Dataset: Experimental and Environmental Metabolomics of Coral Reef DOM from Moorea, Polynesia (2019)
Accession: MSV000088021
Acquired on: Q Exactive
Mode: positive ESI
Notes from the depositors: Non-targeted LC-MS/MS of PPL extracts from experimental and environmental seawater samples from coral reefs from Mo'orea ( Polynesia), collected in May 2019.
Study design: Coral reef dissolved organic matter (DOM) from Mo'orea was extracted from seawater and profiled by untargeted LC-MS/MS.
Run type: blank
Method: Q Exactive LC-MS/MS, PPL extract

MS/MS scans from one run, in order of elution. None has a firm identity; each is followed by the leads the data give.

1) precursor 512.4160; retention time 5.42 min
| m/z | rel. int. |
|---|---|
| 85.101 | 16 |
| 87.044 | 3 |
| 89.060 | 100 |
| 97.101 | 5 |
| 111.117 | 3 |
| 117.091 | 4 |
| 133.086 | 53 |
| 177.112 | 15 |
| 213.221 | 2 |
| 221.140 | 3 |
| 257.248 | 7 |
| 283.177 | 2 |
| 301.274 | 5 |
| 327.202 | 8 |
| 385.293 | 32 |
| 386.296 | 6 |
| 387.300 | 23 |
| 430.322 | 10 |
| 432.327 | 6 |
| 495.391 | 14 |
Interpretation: [M+NH4]+ of C26H54O8; a weak lead is Dodecylheptaglycol, CCCCCCCCCCCCOCCOCCOCCOCCOCCOCCOCCO or something close to it. Class: Organooxygen compounds.
Fragment ions: 495.391: C26H55O8+ (loss of NH3); 327.202: C14H31O8+; 257.248: C16H33O2+; 177.112: C8H17O4+; 117.091: C6H13O2+; 97.101: C7H13+; 89.060: C4H9O2+; 85.101: C6H13+
Structure candidates for C26H54O8 [M+NH4]+, most likely first: Dodecylheptaglycol, CCCCCCCCCCCCOCCOCCOCCOCCOCCOCCOCCO 68%; something else 32%

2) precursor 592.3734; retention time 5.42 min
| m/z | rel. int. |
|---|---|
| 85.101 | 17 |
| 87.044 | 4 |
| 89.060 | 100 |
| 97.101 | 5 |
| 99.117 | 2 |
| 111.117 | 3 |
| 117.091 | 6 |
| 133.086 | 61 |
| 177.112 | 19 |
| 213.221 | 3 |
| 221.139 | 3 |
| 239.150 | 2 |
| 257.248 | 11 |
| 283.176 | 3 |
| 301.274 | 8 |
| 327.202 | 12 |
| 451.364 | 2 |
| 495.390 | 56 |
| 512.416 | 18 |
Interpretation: [M+NH4]+ of C26H54O11S; a weak lead is CCCCCCCCCCCCOCCOCCOCCOCCOCCOCCOCCOS(=O)(=O)O or something close to it.
Fragment ions: 495.390: C26H55O8+ (loss of H3NO3S); 327.202: C14H31O8+; 301.274: C18H37O3+; 257.248: C16H33O2+; 177.112: C8H17O4+; 117.091: C6H13O2+; 97.101: C7H13+; 89.060: C4H9O2+; 87.044: C4H7O2+; 85.101: C6H13+
Structure candidates for C26H54O11S [M+NH4]+, most likely first: CCCCCCCCCCCCOCCOCCOCCOCCOCCOCCOCCOS(=O)(=O)O 57%; something else 43%

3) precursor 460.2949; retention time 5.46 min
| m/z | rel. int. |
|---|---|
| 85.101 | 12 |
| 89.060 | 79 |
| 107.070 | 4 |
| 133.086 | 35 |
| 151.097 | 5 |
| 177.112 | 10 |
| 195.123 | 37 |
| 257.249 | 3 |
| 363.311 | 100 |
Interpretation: [M+NH4]+ of C20H42O8S; probably CCCCCCCCCCCCOCCOCCOCCOCCOS(=O)(=O)O or a near isomer. Class: Organic sulfuric acids and derivatives.
Fragment ions: 363.311: C20H43O5+ (loss of H3NO3S); 195.123: C8H19O5+; 177.112: C8H17O4+; 151.097: C6H15O4+; 107.070: C4H11O3+; 89.060: C4H9O2+; 85.101: C6H13+
Structure candidates for C20H42O8S [M+NH4]+, most likely first: CCCCCCCCCCCCOCCOCCOCCOCCOS(=O)(=O)O 75%; something else 25%

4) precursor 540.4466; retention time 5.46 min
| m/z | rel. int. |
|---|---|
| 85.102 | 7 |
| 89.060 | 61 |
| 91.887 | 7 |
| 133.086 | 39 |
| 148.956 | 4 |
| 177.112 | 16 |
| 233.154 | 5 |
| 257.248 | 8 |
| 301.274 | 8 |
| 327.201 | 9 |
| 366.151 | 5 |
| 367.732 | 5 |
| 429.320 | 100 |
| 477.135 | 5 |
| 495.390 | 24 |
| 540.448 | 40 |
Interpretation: Likely formula C28H58O8 ([M+NH4]+, ion C28H62NO8+). Class: Organooxygen compounds.
Fragment ions: 540.448: precursor; 495.390: C26H55O8+ (loss of C2H7N); 327.201: C14H31O8+; 257.248: C16H33O2+; 233.154: C15H21O2+; 85.102: C6H13+
Structure candidates for C28H58O8 [M+NH4]+, most likely first: CCCCCCCCCCCCCCOCCOCCOCCOCCOCCOCCOCCO 53%; something else 47%

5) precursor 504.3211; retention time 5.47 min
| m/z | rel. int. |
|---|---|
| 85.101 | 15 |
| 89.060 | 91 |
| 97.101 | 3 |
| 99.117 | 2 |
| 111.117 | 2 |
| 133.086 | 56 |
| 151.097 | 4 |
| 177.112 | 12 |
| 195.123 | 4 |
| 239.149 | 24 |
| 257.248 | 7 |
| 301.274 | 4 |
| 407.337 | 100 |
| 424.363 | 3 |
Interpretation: [M+NH4]+ of C22H46O9S; probably C12-alkyl-5-ethoxy-sulfate, CCCCCCCCCCCCOCCOCCOCCOCCOCCOS(=O)(=O)O or a near isomer.
Fragment ions: 407.337: C22H47O6+ (loss of H3NO3S); 257.248: C16H33O2+; 239.149: C10H23O6+; 177.112: C8H17O4+; 151.097: C6H15O4+; 89.060: C4H9O2+; 85.101: C6H13+
Structure candidates for C22H46O9S [M+NH4]+, most likely first: C12-alkyl-5-ethoxy-sulfate, CCCCCCCCCCCCOCCOCCOCCOCCOCCOS(=O)(=O)O 74%; something else 26%

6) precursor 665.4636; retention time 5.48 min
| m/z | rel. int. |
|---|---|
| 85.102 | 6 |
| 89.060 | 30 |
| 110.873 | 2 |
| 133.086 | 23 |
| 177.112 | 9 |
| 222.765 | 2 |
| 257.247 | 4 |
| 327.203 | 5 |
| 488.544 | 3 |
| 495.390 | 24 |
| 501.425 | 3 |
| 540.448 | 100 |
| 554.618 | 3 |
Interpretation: By mass alone: 89.060 C4H9O2+, 85.102 C6H13+. No confident formula. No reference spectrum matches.

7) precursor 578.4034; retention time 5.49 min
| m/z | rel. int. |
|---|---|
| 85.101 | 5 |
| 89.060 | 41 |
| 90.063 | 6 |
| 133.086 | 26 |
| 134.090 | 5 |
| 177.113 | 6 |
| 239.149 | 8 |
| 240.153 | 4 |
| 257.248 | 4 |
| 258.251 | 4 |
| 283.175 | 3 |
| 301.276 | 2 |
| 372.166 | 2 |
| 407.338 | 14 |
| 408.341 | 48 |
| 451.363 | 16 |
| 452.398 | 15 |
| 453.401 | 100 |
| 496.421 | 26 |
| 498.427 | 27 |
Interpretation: Best ion formula, uncertain: C28H61KNO8+. This ion alone may not settle the call.

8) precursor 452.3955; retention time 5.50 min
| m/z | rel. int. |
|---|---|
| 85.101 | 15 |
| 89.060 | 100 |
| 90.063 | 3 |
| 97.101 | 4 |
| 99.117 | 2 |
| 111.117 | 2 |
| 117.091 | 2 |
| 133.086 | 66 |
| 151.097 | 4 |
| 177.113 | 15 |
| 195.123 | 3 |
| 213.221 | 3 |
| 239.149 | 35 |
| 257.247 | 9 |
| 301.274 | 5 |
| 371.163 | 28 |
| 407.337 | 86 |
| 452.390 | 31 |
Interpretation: [M+NH4]+ of C24H50O6; a weak lead is CCCCCCCCCCCCCCOCCOCCOCCOCCOCCO or something close to it. Class: Organooxygen compounds.
Fragment ions: 452.390: precursor; 407.337: C22H47O6+ (loss of C2H7N); 239.149: C10H23O6+; 151.097: C6H15O4+; 85.101: C6H13+
Structure candidates for C24H50O6 [M+NH4]+, most likely first: CCCCCCCCCCCCCCOCCOCCOCCOCCOCCO 70%; something else 30%

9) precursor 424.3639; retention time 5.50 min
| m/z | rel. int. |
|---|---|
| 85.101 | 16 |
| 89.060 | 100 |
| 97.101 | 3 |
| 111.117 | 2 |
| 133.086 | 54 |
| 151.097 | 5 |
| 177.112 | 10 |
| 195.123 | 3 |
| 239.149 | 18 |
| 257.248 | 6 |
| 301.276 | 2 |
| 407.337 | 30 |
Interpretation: [M+NH4]+ of C22H46O6; probably Laureth-5, CCCCCCCCCCCCOCCOCCOCCOCCOCCO or a near isomer. Class: Organooxygen compounds.
Fragment ions: 407.337: C22H47O6+ (loss of NH3); 239.149: C10H23O6+; 151.097: C6H15O4+; 85.101: C6H13+
Structure candidates for C22H46O6 [M+NH4]+, most likely first: Laureth-5, CCCCCCCCCCCCOCCOCCOCCOCCOCCO 82%; something else 18%

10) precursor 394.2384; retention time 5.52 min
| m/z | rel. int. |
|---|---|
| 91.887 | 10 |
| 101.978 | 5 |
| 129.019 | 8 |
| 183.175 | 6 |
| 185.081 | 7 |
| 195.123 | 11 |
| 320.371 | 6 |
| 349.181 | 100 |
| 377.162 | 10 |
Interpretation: Losses from the precursor: C2H7N to 349.181. By mass alone: 129.019 C5H5O4+. No confident formula. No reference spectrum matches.

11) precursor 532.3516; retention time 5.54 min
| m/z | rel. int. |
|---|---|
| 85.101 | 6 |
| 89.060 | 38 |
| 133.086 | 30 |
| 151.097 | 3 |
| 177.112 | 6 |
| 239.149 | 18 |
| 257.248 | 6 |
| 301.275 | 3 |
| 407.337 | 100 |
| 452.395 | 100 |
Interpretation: [M+NH4]+ of C24H50O9S; a weak lead is CCCCCCCCCCCCCCOCCOCCOCCOCCOCCOS(=O)(=O)O or something close to it. Class: Organic sulfuric acids and derivatives. A better scan would help confirm this.
Fragment ions: 407.337: C22H47O6+; 257.248: C16H33O2+; 239.149: C10H23O6+; 177.112: C8H17O4+; 89.060: C4H9O2+; 85.101: C6H13+
Structure candidates for C24H50O9S [M+NH4]+, most likely first: CCCCCCCCCCCCCCOCCOCCOCCOCCOCCOS(=O)(=O)O 53%; something else 47%

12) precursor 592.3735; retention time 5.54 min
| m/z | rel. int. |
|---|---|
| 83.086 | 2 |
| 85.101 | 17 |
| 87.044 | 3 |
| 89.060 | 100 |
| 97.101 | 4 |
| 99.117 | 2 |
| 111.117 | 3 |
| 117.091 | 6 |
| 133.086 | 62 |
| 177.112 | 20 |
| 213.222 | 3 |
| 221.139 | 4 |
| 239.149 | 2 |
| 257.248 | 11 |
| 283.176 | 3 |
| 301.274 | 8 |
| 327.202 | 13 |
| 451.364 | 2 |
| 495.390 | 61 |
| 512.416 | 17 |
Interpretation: [M+NH4]+ of C26H54O11S; a weak lead is CCCCCCCCCCCCOCCOCCOCCOCCOCCOCCOCCOS(=O)(=O)O or something close to it. Class: Organic sulfuric acids and derivatives.
Fragment ions: 495.390: C26H55O8+ (loss of H3NO3S); 327.202: C14H31O8+; 301.274: C18H37O3+; 257.248: C16H33O2+; 221.139: C10H21O5+; 177.112: C8H17O4+; 117.091: C6H13O2+; 97.101: C7H13+; 89.060: C4H9O2+; 85.101: C6H13+
Structure candidates for C26H54O11S [M+NH4]+, most likely first: CCCCCCCCCCCCOCCOCCOCCOCCOCCOCCOCCOS(=O)(=O)O 57%; something else 43%

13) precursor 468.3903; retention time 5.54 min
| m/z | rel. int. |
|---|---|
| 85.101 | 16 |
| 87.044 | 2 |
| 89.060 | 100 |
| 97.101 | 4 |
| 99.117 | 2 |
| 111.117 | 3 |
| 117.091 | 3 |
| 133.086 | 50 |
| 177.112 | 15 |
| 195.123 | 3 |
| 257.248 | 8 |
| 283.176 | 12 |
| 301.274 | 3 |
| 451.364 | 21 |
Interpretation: Likely formula C24H50O7 ([M+NH4]+, ion C24H54NO7+). Class: Organooxygen compounds.
Fragment ions: 451.364: C24H51O7+ (loss of NH3); 283.176: C12H27O7+; 257.248: C16H33O2+; 97.101: C7H13+; 85.101: C6H13+
Structure candidates for C24H50O7 [M+NH4]+, most likely first: Hexaethylene glycol monododecyl ether, CCCCCCCCCCCCOCCOCCOCCOCCOCCOCCO 38%; CCCCCCCCCCC(C)OCCOCCOCCOCCOCCOCCO (in silico) 5%; something else 57%

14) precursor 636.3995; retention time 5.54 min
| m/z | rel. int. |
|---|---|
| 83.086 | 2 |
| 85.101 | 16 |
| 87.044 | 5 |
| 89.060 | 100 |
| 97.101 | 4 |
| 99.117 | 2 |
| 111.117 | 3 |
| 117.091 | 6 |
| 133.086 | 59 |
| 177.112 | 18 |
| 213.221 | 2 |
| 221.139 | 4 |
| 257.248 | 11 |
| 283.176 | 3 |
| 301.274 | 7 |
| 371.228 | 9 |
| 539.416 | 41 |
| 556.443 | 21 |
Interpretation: [M+NH4]+ of C28H58O12S; probably CCCCCCCCCCCCOCCOCCOCCOCCOCCOCCOCCOCCOS(=O)(=O)O or a near isomer. Class: Organic sulfuric acids and derivatives.
Fragment ions: 539.416: C28H59O9+ (loss of H3NO3S); 371.228: C16H35O9+; 301.274: C18H37O3+; 257.248: C16H33O2+; 177.112: C8H17O4+; 117.091: C6H13O2+; 89.060: C4H9O2+; 87.044: C4H7O2+; 85.101: C6H13+
Structure candidates for C28H58O12S [M+NH4]+, most likely first: CCCCCCCCCCCCOCCOCCOCCOCCOCCOCCOCCOCCOS(=O)(=O)O 72%; something else 28%

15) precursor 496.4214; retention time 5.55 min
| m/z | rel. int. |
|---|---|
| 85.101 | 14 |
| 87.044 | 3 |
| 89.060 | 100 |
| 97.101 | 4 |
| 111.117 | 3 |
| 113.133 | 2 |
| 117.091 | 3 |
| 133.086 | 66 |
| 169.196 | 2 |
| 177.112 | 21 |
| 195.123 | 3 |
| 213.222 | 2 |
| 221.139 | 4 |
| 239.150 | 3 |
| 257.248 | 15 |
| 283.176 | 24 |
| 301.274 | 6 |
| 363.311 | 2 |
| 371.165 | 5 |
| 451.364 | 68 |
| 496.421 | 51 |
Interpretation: [M+NH4]+ of C26H54O7; a weak lead is 3,6,9,12,15,18-Hexaoxadotriacontan-1-ol, CCCCCCCCCCCCCCOCCOCCOCCOCCOCCOCCO or something close to it. Class: Organooxygen compounds.
Fragment ions: 496.421: precursor; 451.364: C24H51O7+ (loss of C2H7N); 283.176: C12H27O7+; 257.248: C16H33O2+; 97.101: C7H13+; 85.101: C6H13+
Structure candidates for C26H54O7 [M+NH4]+, most likely first: 3,6,9,12,15,18-Hexaoxadotriacontan-1-ol, CCCCCCCCCCCCCCOCCOCCOCCOCCOCCOCCO 60%; something else 40%

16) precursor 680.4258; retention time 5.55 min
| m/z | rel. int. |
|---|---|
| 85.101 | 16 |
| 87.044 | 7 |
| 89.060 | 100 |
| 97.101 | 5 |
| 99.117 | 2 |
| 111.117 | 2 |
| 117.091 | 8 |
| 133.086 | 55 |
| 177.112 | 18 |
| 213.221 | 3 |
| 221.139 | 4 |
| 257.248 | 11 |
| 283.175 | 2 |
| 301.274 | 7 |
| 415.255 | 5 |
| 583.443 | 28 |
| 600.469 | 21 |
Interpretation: [M+NH4]+ of C30H62O13S; a weak lead is CCCCCCCCCCCCOCCOCCOCCOCCOCCOCCOCCOCCOCCOS(=O)(=O)O or something close to it.
Fragment ions: 583.443: C30H63O10+ (loss of H3NO3S); 415.255: C18H39O10+; 301.274: C18H37O3+; 257.248: C16H33O2+; 221.139: C10H21O5+; 177.112: C8H17O4+; 117.091: C6H13O2+; 97.101: C7H13+; 89.060: C4H9O2+; 87.044: C4H7O2+; 85.101: C6H13+
Structure candidates for C30H62O13S [M+NH4]+, most likely first: CCCCCCCCCCCCOCCOCCOCCOCCOCCOCCOCCOCCOCCOS(=O)(=O)O 54%; something else 46%

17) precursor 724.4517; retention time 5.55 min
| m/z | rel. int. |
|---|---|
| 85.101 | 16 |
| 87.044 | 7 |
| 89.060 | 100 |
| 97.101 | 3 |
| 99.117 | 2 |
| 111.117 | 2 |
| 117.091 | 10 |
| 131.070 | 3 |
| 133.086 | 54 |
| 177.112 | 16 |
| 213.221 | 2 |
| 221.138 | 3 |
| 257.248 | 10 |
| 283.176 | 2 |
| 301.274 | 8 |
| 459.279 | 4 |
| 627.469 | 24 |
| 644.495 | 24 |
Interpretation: [M+NH4]+ of C32H66O14S; a weak lead is CCCCCCCCCCCCOCCOCCOCCOCCOCCOCCOCCOCCOCCOCCOS(=O)(=O)O or something close to it. Class: Organic sulfuric acids and derivatives.
Fragment ions: 627.469: C32H67O11+ (loss of H3NO3S); 301.274: C18H37O3+; 257.248: C16H33O2+; 177.112: C8H17O4+; 117.091: C6H13O2+; 89.060: C4H9O2+; 87.044: C4H7O2+; 85.101: C6H13+
Structure candidates for C32H66O14S [M+NH4]+, most likely first: CCCCCCCCCCCCOCCOCCOCCOCCOCCOCCOCCOCCOCCOCCOS(=O)(=O)O 66%; something else 34%

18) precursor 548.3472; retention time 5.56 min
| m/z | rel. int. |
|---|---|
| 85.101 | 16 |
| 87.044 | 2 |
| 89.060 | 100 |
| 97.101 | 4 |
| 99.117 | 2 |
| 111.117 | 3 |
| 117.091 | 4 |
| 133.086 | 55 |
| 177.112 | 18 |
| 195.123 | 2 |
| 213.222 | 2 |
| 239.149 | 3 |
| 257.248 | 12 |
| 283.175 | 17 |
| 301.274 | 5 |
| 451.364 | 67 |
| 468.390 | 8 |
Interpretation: [M+NH4]+ of C24H50O10S; a weak lead is CCCCCCCCCCCCOCCOCCOCCOCCOCCOCCOS(=O)(=O)O or something close to it. Class: Organic sulfuric acids and derivatives.
Fragment ions: 451.364: C24H51O7+ (loss of H3NO3S); 301.274: C18H37O3+; 283.175: C12H27O7+; 257.248: C16H33O2+; 177.112: C8H17O4+; 97.101: C7H13+; 89.060: C4H9O2+; 85.101: C6H13+
Structure candidates for C24H50O10S [M+NH4]+, most likely first: CCCCCCCCCCCCOCCOCCOCCOCCOCCOCCOS(=O)(=O)O 70%; something else 30%

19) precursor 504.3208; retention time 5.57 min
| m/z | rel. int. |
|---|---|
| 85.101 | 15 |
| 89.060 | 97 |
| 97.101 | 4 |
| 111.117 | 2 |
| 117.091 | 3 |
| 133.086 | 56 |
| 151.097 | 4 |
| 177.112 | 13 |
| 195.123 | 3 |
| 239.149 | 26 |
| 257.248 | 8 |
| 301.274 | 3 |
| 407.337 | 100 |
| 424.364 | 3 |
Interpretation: [M+NH4]+ of C22H46O9S; probably C12-alkyl-5-ethoxy-sulfate, CCCCCCCCCCCCOCCOCCOCCOCCOCCOS(=O)(=O)O or a near isomer. Class: Organic sulfuric acids and derivatives.
Fragment ions: 407.337: C22H47O6+ (loss of H3NO3S); 257.248: C16H33O2+; 239.149: C10H23O6+; 177.112: C8H17O4+; 89.060: C4H9O2+; 85.101: C6H13+
Structure candidates for C22H46O9S [M+NH4]+, most likely first: C12-alkyl-5-ethoxy-sulfate, CCCCCCCCCCCCOCCOCCOCCOCCOCCOS(=O)(=O)O 74%; something else 26%

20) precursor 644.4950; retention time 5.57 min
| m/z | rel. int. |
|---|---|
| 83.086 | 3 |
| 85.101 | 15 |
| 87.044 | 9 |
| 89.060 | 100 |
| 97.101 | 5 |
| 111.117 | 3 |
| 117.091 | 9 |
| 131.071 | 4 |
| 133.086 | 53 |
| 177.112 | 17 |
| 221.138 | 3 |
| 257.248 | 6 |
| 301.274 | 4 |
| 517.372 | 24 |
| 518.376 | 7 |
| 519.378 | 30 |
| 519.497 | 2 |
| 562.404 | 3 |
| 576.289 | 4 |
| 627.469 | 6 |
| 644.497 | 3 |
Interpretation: [M+NH4]+ of C32H66O11; probably CCCCCCCCCCCCOCCOCCOCCOCCOCCOCCOCCOCCOCCOCCO or a near isomer. Class: Organooxygen compounds.
Fragment ions: 644.497: precursor; 627.469: C32H67O11+ (loss of NH3); 301.274: C18H37O3+; 257.248: C16H33O2+; 177.112: C8H17O4+; 117.091: C6H13O2+; 97.101: C7H13+; 89.060: C4H9O2+; 87.044: C4H7O2+; 85.101: C6H13+
Structure candidates for C32H66O11 [M+NH4]+, most likely first: CCCCCCCCCCCCOCCOCCOCCOCCOCCOCCOCCOCCOCCOCCO 71%; something else 29%

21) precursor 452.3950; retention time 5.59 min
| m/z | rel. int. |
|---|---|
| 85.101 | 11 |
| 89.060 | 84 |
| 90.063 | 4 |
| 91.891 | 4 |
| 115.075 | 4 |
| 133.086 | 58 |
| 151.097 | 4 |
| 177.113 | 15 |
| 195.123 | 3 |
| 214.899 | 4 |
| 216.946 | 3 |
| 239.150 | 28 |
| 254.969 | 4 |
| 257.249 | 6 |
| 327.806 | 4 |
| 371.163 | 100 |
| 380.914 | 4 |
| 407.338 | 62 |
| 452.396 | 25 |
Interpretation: The ion is C24H54NO6+. Class: Organooxygen compounds.
Fragment ions: 452.396: precursor; 407.338: C22H47O6+ (loss of C2H7N); 239.150: C10H23O6+; 115.075: C6H11O2+; 85.101: C6H13+

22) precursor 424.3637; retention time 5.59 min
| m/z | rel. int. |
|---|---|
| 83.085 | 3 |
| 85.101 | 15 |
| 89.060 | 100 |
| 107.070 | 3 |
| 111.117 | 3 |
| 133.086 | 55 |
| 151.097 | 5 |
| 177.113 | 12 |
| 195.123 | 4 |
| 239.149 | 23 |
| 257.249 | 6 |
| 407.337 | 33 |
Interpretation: [M+NH4]+ of C22H46O6; probably Laureth-5, CCCCCCCCCCCCOCCOCCOCCOCCOCCO or a near isomer.
Fragment ions: 407.337: C22H47O6+ (loss of NH3); 239.149: C10H23O6+; 151.097: C6H15O4+; 85.101: C6H13+
Structure candidates for C22H46O6 [M+NH4]+, most likely first: Laureth-5, CCCCCCCCCCCCOCCOCCOCCOCCOCCO 82%; something else 18%
